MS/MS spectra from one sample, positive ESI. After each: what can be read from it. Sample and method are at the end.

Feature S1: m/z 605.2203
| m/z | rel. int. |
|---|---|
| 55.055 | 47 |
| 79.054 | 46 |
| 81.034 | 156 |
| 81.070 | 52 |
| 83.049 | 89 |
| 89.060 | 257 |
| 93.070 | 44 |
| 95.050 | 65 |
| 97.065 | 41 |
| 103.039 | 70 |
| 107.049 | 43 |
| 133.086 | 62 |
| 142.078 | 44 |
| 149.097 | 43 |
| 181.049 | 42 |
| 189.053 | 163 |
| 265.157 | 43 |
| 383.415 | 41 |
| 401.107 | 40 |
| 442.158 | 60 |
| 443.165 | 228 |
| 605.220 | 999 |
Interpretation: Tentative composition C28H38NaO13+. Elutes at 181 s.
Structure candidates for C28H38O13 [M+Na]+, most likely first: 0.13 Tortoside B (Manglieside E), COc1cc(C2OCC(Cc3cc(OC)c(OC4OC(CO)C(O)C(O)C4O)c(OC)c3)C2CO)cc(OC)c1O; 0.07 5,5'-Dimethoxylariciresinol 4-O-glucoside, COc1cc(CC2COC(c3cc(OC)c(OC4OC(CO)C(O)C(O)C4O)c(OC)c3)C2CO)cc(OC)c1O; 0.80 none of these
Assigned peaks: 605.220 = C28H38NaO13+ precursor; 442.158 = C22H27NaO8+•; 265.157 = C17H22NaO+; 189.053 = C9H10NaO3+; 181.049 = C9H9O4+; 149.097 = C10H13O+; 142.078 = C11H10+•; 133.086 = C6H13O3+; 107.049 = C7H7O+; 103.039 = C4H7O3+; 97.065 = C6H9O+; 95.050 = C6H7O+; 93.070 = C7H9+; 89.060 = C4H9O2+; 83.049 = C5H7O+; 81.070 = C6H9+; 81.034 = C5H5O+; 79.054 = C6H7+; 55.055 = C4H7+

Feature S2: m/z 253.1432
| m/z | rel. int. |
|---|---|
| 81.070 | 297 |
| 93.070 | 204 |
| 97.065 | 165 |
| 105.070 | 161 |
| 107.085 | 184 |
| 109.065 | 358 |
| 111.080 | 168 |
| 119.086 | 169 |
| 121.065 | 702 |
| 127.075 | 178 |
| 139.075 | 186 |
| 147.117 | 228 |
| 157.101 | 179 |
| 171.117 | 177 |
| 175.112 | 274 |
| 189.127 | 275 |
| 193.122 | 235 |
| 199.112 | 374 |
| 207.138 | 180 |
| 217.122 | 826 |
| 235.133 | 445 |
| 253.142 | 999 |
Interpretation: Neutral losses: H2O to 235.133, 2 H2O to 217.122, 3 H2O to 199.112, CH2O2 + H2O to 189.127. By mass alone: 147.117 C11H15+, 127.075 C7H11O2+, 121.065 C8H9O+, 119.086 C9H11+, 111.080 C7H11O+, 109.065 C7H9O+, 107.085 C8H11+, 105.070 C8H9+, 97.065 C6H9O+, 93.070 C7H9+, 81.070 C6H9+. Elutes at 181 s.

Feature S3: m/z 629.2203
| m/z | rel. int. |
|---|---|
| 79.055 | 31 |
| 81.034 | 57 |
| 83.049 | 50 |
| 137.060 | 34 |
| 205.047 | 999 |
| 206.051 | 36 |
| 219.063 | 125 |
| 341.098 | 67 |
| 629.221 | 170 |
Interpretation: Ion C30H38NaO13+, likely [M+Na]+ of C30H38O13; structure open. Elutes at 175 s.
Assigned peaks: 629.221 = C30H38NaO13+ precursor; 219.063 = C10H12NaO4+; 205.047 = C9H10NaO4+; 83.049 = C5H7O+; 81.034 = C5H5O+

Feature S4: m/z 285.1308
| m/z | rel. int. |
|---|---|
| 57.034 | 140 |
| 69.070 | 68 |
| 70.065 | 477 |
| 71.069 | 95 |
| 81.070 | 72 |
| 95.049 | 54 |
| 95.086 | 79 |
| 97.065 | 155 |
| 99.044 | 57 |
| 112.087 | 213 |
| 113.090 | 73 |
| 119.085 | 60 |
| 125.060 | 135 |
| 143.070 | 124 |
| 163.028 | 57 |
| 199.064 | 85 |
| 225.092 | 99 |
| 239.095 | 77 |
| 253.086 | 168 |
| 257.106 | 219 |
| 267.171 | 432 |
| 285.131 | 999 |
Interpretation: By mass alone: 143.070 C7H11O3+, 119.085 C9H11+, 112.087 C5H10N3+, 99.044 C5H7O2+, 97.065 C6H9O+, 95.086 C7H11+, 95.049 C6H7O+, 81.070 C6H9+, 70.065 C4H8N+, 69.070 C5H9+, 57.034 C3H5O+. Elutes at 182 s.

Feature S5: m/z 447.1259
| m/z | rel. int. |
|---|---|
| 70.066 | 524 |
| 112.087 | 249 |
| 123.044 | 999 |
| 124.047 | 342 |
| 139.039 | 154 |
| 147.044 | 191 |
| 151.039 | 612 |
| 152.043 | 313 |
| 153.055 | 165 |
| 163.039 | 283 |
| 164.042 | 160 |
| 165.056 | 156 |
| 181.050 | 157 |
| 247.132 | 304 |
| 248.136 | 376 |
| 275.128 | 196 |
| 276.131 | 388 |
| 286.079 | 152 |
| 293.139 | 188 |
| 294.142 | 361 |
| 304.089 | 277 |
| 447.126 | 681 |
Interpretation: By mass alone: 153.055 C8H9O3+, 139.039 C7H7O3+, 123.044 C7H7O2+, 112.087 C5H10N3+, 70.066 C4H8N+. Elutes at 177 s.

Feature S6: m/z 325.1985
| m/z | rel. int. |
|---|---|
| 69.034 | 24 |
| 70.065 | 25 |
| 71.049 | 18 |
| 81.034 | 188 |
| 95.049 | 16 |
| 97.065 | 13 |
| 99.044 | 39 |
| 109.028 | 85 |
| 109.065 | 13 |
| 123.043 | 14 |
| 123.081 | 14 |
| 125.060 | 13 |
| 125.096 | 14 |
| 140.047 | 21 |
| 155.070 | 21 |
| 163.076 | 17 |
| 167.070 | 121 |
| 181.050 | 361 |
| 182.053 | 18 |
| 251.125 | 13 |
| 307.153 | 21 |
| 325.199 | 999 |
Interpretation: By mass alone: 109.028 C6H5O2+, 99.044 C5H7O2+, 81.034 C5H5O+, 71.049 C4H7O+, 70.065 C4H8N+, 69.034 C4H5O+. Elutes at 181 s.

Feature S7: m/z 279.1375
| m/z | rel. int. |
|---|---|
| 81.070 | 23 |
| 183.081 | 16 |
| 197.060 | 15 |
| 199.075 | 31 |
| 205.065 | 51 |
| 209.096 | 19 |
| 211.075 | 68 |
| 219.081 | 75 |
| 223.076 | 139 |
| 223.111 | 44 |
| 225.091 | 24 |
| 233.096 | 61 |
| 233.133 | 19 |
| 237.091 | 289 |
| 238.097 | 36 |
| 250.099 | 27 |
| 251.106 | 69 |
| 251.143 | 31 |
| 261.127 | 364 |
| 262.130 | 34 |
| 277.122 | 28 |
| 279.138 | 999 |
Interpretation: Ion C19H19O2+, likely [M+H]+ of C19H18O2; structure open. Elutes at 175 s.
Assigned peaks: 279.138 = C19H19O2+ precursor; 261.127 = C19H17O+; 251.143 = C18H19O+; 251.106 = C17H15O2+; 237.091 = C16H13O2+; 233.133 = C18H17+; 233.096 = C17H13O+; 225.091 = C15H13O2+; 223.076 = C15H11O2+; 219.081 = C16H11O+; 211.075 = C14H11O2+; 209.096 = C15H13O+; 205.065 = C15H9O+; 199.075 = C13H11O2+; 197.060 = C13H9O2+; 183.081 = C13H11O+; 81.070 = C6H9+

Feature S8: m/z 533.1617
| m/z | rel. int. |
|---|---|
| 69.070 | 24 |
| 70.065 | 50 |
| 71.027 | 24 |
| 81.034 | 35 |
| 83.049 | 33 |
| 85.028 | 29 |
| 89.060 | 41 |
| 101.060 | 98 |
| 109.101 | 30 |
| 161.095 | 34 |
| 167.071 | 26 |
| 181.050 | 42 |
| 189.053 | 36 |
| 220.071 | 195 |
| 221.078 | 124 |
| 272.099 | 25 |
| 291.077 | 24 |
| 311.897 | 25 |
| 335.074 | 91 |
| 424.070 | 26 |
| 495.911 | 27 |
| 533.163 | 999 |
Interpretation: By mass alone: 167.071 C9H11O3+, 109.101 C8H13+, 101.060 C5H9O2+, 89.060 C4H9O2+, 85.028 C4H5O2+, 83.049 C5H7O+, 81.034 C5H5O+, 70.065 C4H8N+, 69.070 C5H9+. Elutes at 180 s.

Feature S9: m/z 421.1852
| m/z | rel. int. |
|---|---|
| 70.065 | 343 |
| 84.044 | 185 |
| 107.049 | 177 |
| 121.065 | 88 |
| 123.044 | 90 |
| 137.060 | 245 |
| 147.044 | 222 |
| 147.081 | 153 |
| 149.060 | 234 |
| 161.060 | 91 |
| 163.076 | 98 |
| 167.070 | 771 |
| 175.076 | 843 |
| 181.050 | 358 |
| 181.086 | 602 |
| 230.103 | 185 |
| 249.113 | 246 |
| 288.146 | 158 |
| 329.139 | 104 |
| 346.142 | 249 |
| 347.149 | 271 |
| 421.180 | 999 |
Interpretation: By mass alone: 123.044 C7H7O2+, 121.065 C8H9O+, 107.049 C7H7O+, 84.044 C4H6NO+, 70.065 C4H8N+. Elutes at 177 s.

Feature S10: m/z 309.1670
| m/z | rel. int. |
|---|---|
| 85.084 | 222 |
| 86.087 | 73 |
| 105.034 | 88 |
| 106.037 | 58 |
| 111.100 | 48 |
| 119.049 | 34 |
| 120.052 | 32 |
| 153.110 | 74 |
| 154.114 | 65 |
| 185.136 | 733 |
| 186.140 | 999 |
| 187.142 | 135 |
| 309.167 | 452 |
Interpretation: Formula candidates: C21H25S+ (score 0.31, explains 37%). Elutes at 182 s.

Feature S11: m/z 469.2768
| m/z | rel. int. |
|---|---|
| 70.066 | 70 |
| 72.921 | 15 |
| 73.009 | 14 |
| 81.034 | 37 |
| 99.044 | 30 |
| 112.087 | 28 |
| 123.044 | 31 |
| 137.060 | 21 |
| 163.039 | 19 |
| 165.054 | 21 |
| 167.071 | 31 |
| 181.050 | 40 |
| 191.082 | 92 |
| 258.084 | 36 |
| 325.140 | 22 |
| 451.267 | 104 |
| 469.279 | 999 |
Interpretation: [M+H]+ of C21H36N6O6; best candidate, uncertain: O=C(O)CCCCCNc1nc(NCCCCCC(=O)O)nc(NCCCCCC(=O)O)n1. Elutes at 175 s.
Structure candidates for C21H36N6O6 [M+H]+, most likely first: 0.61 O=C(O)CCCCCNc1nc(NCCCCCC(=O)O)nc(NCCCCCC(=O)O)n1; 0.39 none of these
Assigned peaks: 469.279 = C21H37N6O6+ precursor; 451.267 = C21H35N6O5+; 325.140 = C15H21N2O6+; 258.084 = C8H12N5O5+; 191.082 = C10H11N2O2+; 181.050 = C9H9O4+; 167.071 = C9H11O3+; 165.054 = C9H9O3+; 163.039 = C9H7O3+; 137.060 = C8H9O2+; 123.044 = C7H7O2+; 112.087 = C5H10N3+; 99.044 = C5H7O2+; 81.034 = C5H5O+; 70.066 = C4H8N+

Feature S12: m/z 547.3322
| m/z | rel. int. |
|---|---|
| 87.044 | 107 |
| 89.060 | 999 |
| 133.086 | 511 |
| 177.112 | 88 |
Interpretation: [M+H]+ of C24H50O13; probably dodecaethylene glycol, OCCOCCOCCOCCOCCOCCOCCOCCOCCOCCOCCOCCO or a near isomer. Class: Organooxygen compounds. Elutes at 176 s.
Structure candidates for C24H50O13 [M+H]+, most likely first: 0.42 dodecaethylene glycol, OCCOCCOCCOCCOCCOCCOCCOCCOCCOCCOCCOCCO; 0.58 none of these
Assigned peaks: 177.112 = C8H17O4+; 133.086 = C6H13O3+; 89.060 = C4H9O2+; 87.044 = C4H7O2+

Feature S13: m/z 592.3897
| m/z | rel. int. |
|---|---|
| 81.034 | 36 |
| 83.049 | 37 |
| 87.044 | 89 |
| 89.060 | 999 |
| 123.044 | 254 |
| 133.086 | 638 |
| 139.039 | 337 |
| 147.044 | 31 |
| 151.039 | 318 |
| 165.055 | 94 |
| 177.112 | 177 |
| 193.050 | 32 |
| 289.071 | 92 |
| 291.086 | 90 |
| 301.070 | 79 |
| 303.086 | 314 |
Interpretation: Ion C26H58NO13+, likely [M+NH4]+ of C26H54O13; structure open. Class: Organooxygen compounds. Elutes at 177 s.
Structure candidates for C26H54O13 [M+NH4]+, most likely first: 0.30 CCOCCOCCOCCOCCOCCOCCOCCOCCOCCOCCOCCOCCO; 0.14 OCCOCCOCCOCCOCCOCCCCOCCOCCOCCOCCOCCOCCO; 0.56 none of these
Assigned peaks: 177.112 = C8H17O4+; 165.055 = C9H9O3+; 151.039 = C8H7O3+; 139.039 = C7H7O3+; 133.086 = C6H13O3+; 123.044 = C7H7O2+; 89.060 = C4H9O2+; 87.044 = C4H7O2+

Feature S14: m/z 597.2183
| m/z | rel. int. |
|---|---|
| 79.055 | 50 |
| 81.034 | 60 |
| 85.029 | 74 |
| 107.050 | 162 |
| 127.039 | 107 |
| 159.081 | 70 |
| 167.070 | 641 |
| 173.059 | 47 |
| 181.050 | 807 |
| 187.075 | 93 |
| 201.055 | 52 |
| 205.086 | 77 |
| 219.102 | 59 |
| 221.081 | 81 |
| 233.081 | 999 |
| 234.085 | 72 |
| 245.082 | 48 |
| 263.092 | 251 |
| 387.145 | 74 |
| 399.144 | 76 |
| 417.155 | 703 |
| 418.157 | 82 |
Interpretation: Tentatively COc1cc(C(=O)C2COC(c3cc(OC)c(OC4OC(CO)C(O)C(O)C4O)c(OC)c3)C2CO)cc(OC)c1O or a related isomer (C28H36O14, [M+H]+). Class: Lignan glycosides. Elutes at 179 s.
Assigned peaks: 417.155 = C22H25O8+; 399.144 = C22H23O7+; 387.145 = C21H23O7+; 263.092 = C14H15O5+; 245.082 = C14H13O4+; 233.081 = C13H13O4+; 221.081 = C12H13O4+; 219.102 = C13H15O3+; 205.086 = C12H13O3+; 201.055 = C12H9O3+; 187.075 = C12H11O2+; 181.050 = C9H9O4+; 173.059 = C11H9O2+; 167.070 = C9H11O3+; 159.081 = C11H11O+; 127.039 = C6H7O3+; 107.050 = C7H7O+; 85.029 = C4H5O2+; 81.034 = C5H5O+; 79.055 = C6H7+

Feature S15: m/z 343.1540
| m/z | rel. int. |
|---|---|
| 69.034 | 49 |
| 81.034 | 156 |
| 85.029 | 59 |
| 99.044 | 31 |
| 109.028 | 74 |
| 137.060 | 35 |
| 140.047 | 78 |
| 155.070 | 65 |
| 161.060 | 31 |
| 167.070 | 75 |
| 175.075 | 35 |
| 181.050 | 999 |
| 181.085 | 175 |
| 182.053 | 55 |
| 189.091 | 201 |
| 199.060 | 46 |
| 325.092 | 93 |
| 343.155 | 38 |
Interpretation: Tentative composition C20H23O5+. Elutes at 181 s.
Assigned peaks: 343.155 = C20H23O5+ precursor; 199.060 = C9H11O5+; 189.091 = C12H13O2+; 181.085 = C10H13O3+; 181.050 = C9H9O4+; 167.070 = C9H11O3+; 155.070 = C8H11O3+; 109.028 = C6H5O2+; 85.029 = C4H5O2+; 81.034 = C5H5O+; 69.034 = C4H5O+

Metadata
Instrument: Q Exactive
Study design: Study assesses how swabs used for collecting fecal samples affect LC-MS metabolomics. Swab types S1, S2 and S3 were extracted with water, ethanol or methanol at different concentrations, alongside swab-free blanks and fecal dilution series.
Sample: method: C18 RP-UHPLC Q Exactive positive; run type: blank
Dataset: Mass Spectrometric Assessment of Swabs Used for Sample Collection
